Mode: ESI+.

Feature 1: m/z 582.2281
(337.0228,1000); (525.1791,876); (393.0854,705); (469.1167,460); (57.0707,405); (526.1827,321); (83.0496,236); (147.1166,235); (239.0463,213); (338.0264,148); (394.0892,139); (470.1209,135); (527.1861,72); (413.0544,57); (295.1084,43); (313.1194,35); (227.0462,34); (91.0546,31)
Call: By mass alone: 147.1166 C11H15+, 83.0496 C5H7O+. Formula: undetermined. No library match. The spectrum may be mixed. Elutes at 12.7 min. Collision energy 30.

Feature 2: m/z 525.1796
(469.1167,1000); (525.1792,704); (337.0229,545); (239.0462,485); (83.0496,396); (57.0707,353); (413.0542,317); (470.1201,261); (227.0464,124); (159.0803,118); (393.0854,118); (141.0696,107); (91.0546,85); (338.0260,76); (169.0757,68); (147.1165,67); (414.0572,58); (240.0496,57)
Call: C25H35O8P2+; most likely C25H34O8P2 as [M+H]+. No structure assigned. Elutes at 12.7 min. Collision energy 30.
Peaks:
m/z 57.0707 C4H9+
m/z 83.0496 C5H7O+
m/z 91.0546 C7H7+
m/z 141.0696 C11H9+
m/z 147.1165 C11H15+
m/z 159.0803 C11H11O+
m/z 227.0464 C10H12O4P+
m/z 239.0462 C11H12O4P+
m/z 413.0542 C17H19O8P2+
m/z 469.1167 C21H27O8P2+ loss of C4H8
m/z 525.1792 precursor
Chance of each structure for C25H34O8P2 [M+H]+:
CC(C)(C)c1ccc(OP2(=O)OCC3(CO2)COP(=O)(Oc2ccc(C(C)(C)C)cc2)OC3)cc1 (in silico): 0.12
CC(C)(C)c1ccccc1OP1(=O)OCC2(CO1)COP(=O)(Oc1ccccc1C(C)(C)C)OC2 (in silico): 0.05
other: 0.83

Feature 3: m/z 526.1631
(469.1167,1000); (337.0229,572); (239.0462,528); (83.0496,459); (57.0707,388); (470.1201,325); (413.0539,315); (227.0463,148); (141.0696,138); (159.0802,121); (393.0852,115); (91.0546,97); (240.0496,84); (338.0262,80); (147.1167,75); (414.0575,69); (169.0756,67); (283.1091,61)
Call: By mass alone: 147.1167 C11H15+, 141.0696 C11H9+, 91.0546 C7H7+, 83.0496 C5H7O+. Formula: undetermined. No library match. The spectrum may be mixed. Elutes at 12.8 min. Collision energy 30.

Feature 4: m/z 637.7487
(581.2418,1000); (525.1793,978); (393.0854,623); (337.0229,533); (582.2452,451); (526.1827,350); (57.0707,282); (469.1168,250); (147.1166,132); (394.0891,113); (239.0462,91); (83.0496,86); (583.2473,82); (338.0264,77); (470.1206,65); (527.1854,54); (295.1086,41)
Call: By mass alone: 147.1166 C11H15+, 83.0496 C5H7O+. Formula: undetermined. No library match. The spectrum may be mixed. Elutes at 12.7 min. Collision energy 30.

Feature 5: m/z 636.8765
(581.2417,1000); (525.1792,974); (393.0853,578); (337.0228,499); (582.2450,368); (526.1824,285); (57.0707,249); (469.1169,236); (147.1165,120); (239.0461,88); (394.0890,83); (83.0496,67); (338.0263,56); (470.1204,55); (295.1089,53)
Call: By mass alone: 147.1165 C11H15+, 83.0496 C5H7O+. Formula: undetermined. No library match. The spectrum may be mixed. Elutes at 12.7 min. Collision energy 30.

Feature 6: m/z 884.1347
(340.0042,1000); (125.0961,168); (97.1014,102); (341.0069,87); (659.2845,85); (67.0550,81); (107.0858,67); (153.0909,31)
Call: By mass alone: 125.0961 C8H13O+, 107.0858 C8H11+, 97.1014 C7H13+, 67.0550 C5H7+. Formula: undetermined. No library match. Elutes at 12.9 min. Collision energy 30.

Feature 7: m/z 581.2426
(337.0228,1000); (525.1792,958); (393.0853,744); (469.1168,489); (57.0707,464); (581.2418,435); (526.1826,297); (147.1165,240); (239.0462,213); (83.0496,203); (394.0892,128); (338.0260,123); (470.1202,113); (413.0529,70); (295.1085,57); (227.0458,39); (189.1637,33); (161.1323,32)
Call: By mass alone: 147.1165 C11H15+, 83.0496 C5H7O+. Formula: undetermined. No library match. Elutes at 12.8 min. Collision energy 30.

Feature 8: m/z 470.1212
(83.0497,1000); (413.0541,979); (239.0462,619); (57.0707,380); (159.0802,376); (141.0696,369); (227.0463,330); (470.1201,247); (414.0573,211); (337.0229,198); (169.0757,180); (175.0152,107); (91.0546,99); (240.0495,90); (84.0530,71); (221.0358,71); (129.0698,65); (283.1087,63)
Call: By mass alone: 141.0696 C11H9+, 129.0698 C10H9+, 91.0546 C7H7+, 83.0497 C5H7O+. Formula: undetermined. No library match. Elutes at 12.8 min. Collision energy 30.

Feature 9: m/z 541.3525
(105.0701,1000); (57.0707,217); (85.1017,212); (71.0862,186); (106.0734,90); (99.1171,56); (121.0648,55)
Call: Best ion formula, uncertain: C33H49O6+. Elutes at 12.8 min. Collision energy 30.
Peaks:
m/z 57.0707 C4H9+
m/z 71.0862 C5H11+
m/z 85.1017 C6H13+
m/z 99.1171 C7H15+
m/z 105.0701 C8H9+
m/z 121.0648 C8H9O+

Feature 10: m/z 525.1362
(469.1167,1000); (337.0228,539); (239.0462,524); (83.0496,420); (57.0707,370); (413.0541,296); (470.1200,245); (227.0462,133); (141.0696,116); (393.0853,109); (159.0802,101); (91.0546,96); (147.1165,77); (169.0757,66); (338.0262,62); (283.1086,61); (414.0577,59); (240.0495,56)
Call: Best ion formula, uncertain: C25H26NaO11+. The spectrum may be mixed. Elutes at 12.8 min. Collision energy 30.

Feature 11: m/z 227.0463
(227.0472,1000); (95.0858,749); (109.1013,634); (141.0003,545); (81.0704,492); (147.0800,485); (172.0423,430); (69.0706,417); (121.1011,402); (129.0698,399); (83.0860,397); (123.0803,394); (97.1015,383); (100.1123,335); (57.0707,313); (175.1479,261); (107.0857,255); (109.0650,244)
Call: Neutral losses: HPO3 to 147.0800, H3PO4 to 129.0698. By mass alone: 129.0698 C10H9+, 123.0803 C8H11O+, 109.0650 C7H9O+, 107.0857 C8H11+, 95.0858 C7H11+, 83.0860 C6H11+, 81.0704 C6H9+, 69.0706 C5H9+. Formula: undetermined. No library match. Elutes at 12.7 min. Collision energy 30.

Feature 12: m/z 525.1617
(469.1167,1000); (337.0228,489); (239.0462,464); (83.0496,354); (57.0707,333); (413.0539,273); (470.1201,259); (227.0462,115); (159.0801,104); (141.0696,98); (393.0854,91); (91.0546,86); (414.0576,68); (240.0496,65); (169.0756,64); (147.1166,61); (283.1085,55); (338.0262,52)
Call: By mass alone: 147.1166 C11H15+, 141.0696 C11H9+, 91.0546 C7H7+, 83.0496 C5H7O+. Tentative formulas, best first: C25H25N4O9+ (83% of fragment height). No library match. Elutes at 12.8 min. Collision energy 30.

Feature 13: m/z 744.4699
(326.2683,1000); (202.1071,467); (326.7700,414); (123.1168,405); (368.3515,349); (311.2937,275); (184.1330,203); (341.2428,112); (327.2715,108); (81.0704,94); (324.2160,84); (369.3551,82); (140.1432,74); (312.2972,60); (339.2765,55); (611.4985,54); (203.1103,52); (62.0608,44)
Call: By mass alone: 140.1432 C9H18N+, 81.0704 C6H9+. Formula: undetermined. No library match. Elutes at 12.8 min. Collision energy 30.

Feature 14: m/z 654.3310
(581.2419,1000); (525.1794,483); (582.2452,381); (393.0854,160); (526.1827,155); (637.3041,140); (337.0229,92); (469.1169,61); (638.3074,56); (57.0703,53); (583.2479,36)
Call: Best ion formula, uncertain: C33H54NO8P2+. The call may need more than this one scan. Elutes at 12.8 min. Collision energy 30.
Peaks:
m/z 57.0703 C4H9+
m/z 469.1169 C21H27O8P2+
m/z 525.1794 C25H35O8P2+
m/z 581.2419 C29H43O8P2+ loss of C4H11N
m/z 637.3041 C33H51O8P2+ loss of NH3
Chance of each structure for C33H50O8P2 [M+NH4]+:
CC(C)(C)c1ccc(OP2(=O)OCC3(CO2)COP(=O)(Oc2ccc(C(C)(C)C)cc2C(C)(C)C)OC3)c(C(C)(C)C)c1: 0.30
other: 0.70

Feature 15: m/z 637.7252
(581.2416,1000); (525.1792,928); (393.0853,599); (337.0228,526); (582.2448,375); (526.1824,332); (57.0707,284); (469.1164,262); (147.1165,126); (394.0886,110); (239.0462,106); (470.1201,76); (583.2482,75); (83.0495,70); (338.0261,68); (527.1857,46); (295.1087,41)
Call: By mass alone: 147.1165 C11H15+, 83.0495 C5H7O+. Formula: undetermined. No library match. The spectrum may be mixed. Elutes at 12.8 min. Collision energy 30.

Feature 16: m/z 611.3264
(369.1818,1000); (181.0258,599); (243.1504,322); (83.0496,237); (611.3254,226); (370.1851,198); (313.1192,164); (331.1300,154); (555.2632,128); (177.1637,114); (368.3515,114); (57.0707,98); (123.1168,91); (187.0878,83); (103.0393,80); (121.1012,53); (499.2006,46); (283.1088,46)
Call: By mass alone: 121.1012 C9H13+, 103.0393 C4H7O3+, 83.0496 C5H7O+. Formula: undetermined. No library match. Elutes at 12.9 min. Collision energy 30.

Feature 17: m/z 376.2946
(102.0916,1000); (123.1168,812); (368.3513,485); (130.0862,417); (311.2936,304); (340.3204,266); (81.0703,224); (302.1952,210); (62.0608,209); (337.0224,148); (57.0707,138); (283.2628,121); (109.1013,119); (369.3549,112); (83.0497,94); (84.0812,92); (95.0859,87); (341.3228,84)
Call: By mass alone: 130.0862 C6H12NO2+, 109.1013 C8H13+, 102.0916 C5H12NO+, 95.0859 C7H11+, 84.0812 C5H10N+, 83.0497 C5H7O+, 81.0703 C6H9+. Formula: undetermined. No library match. Elutes at 12.8 min. Collision energy 30.

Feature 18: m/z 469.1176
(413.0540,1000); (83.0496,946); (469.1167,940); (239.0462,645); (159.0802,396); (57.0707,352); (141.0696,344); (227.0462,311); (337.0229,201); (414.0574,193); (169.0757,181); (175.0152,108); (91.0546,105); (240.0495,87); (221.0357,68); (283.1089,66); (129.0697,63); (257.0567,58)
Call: By mass alone: 141.0696 C11H9+, 129.0697 C10H9+, 91.0546 C7H7+, 83.0496 C5H7O+. Formula: undetermined. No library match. Elutes at 12.8 min. Collision energy 30.

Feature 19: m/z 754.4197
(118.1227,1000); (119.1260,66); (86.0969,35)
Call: By mass alone: 118.1227 C6H16NO+. Tentative formulas, best first: C39H64NO11S+ (87% of fragment height). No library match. Elutes at 12.7 min. Collision energy 30.

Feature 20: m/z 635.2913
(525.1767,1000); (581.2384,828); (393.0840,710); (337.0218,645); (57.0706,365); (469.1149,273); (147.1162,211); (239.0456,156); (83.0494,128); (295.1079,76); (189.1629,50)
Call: By mass alone: 83.0494 C5H7O+, 57.0706 C4H9+. Formula: undetermined. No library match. Elutes at 12.7 min. Collision energy 30.

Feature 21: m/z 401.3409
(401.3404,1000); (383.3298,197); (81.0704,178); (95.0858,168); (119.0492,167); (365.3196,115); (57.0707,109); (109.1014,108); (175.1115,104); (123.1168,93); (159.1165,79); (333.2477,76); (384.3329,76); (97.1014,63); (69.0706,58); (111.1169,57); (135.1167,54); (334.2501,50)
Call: Composition C27H45O2+; not identified further. Likely class: Steroids and steroid derivatives. Elutes at 12.8 min. Collision energy 30.
Peaks:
m/z 57.0707 C4H9+
m/z 69.0706 C5H9+
m/z 81.0704 C6H9+
m/z 95.0858 C7H11+
m/z 97.1014 C7H13+
m/z 109.1014 C8H13+
m/z 111.1169 C8H15+
m/z 119.0492 C8H7O+
m/z 135.1167 C10H15+
m/z 159.1165 C12H15+
m/z 175.1115 C12H15O+
m/z 365.3196 C27H41+ loss of 2 H2O
m/z 401.3404 precursor

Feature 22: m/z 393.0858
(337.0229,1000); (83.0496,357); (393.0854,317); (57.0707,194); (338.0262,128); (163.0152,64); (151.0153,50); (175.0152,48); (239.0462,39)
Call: Neutral losses: C4H8 to 337.0229. By mass alone: 83.0496 C5H7O+. Formula: undetermined. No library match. Elutes at 12.7 min. Collision energy 30.

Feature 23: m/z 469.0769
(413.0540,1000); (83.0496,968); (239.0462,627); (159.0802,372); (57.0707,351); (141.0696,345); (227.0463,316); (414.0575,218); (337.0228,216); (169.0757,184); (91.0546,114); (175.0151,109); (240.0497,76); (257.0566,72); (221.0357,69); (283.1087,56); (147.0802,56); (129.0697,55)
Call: By mass alone: 141.0696 C11H9+, 129.0697 C10H9+, 91.0546 C7H7+, 83.0496 C5H7O+. Formula: undetermined. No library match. The spectrum may be mixed. Elutes at 12.8 min. Collision energy 30.

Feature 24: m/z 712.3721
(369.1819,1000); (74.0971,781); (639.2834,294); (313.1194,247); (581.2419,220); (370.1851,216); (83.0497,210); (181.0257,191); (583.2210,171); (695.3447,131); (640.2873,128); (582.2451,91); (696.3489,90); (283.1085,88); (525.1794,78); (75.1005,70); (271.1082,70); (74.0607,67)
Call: By mass alone: 83.0497 C5H7O+, 74.0971 C4H12N+, 74.0607 C3H8NO+. Tentative formulas, best first: C36H58NO11S+ (77% of fragment height). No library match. Elutes at 12.9 min. Collision energy 30.

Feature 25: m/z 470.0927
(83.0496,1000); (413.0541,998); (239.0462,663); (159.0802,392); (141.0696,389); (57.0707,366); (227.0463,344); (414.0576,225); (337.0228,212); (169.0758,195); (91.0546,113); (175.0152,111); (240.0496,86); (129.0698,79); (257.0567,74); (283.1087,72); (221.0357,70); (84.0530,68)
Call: By mass alone: 141.0696 C11H9+, 129.0698 C10H9+, 91.0546 C7H7+, 83.0496 C5H7O+. Formula: undetermined. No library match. The spectrum may be mixed. Elutes at 12.8 min. Collision energy 30.

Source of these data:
Sample origin: Cricetulus griseus
Instrument: Thermo Q Exactive Orbitrap
Run details: extract: acidified chloroform/methanol (1:2); material: Golgi membrane from CHO cells; chromatography: Reversed phase; ACQUITY BEH C8 column (2.1 × 100 mm, 1.7 µm); Golgi membrane sample
Dataset: Analysis of short chain phosphatidylcholine (PC) on the Golgi membrane
Accession: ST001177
